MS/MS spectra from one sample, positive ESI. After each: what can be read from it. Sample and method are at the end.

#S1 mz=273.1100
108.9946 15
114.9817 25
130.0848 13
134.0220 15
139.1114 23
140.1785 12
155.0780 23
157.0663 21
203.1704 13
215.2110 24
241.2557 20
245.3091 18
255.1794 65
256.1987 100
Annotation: The ion is C14H18NaO4+. This ion alone may not settle the call. Much of the strong signal is not assigned to this ion. RT 236 s.

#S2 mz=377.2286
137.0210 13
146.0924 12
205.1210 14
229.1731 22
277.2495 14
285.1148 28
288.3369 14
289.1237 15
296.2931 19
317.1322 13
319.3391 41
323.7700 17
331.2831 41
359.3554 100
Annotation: By mass alone: 146.0924 C5H12N3O2+. RT 250 s.

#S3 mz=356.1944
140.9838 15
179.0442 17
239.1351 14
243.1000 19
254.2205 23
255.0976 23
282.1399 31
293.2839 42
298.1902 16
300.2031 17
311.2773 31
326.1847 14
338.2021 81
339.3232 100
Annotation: Losses from the precursor: CH2O to 326.1847. RT 362 s.

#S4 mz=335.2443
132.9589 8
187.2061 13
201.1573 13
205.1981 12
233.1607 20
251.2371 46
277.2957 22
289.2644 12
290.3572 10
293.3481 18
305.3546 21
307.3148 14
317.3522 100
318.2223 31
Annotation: Best ion formula, uncertain: C18H31N4O2+. This ion alone may not settle the call. Much of the strong signal is not assigned to this ion. RT 411 s.

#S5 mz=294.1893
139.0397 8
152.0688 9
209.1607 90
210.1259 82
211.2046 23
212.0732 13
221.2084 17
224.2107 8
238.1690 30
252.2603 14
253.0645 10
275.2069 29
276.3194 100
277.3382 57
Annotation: Unknown. RT 492 s.

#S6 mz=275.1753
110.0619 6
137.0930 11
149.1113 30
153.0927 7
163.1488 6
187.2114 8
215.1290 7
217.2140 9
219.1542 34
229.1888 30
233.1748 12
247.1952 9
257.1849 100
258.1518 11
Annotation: Best ion formula, uncertain: C16H23N2O2+. This ion alone may not settle the call. Much of the strong signal is not assigned to this ion. RT 502 s.

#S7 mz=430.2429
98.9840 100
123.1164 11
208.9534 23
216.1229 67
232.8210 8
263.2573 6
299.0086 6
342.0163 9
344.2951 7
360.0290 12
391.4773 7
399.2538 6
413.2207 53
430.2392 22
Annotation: Best ion formula, uncertain: C21H36NO8+. A better scan would help confirm this. RT 509 s.

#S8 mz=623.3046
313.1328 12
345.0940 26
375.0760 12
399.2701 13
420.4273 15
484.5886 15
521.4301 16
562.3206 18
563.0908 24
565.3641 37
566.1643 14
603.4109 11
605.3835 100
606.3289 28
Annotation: The ion is C30H48NaO12+. This ion alone may not settle the call. Much of the strong signal is not assigned to this ion. RT 553 s.

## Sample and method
Organism or sample type: Homo sapiens
MS platform: LTQ Orbitrap Velos
Run details: treatment: icMERS-CoV infection; material: primary lung fibroblasts; time: 24 h; method: lipidomics LC-MS/MS, positive mode, HSS T3, LTQ Orbitrap Velos
Project: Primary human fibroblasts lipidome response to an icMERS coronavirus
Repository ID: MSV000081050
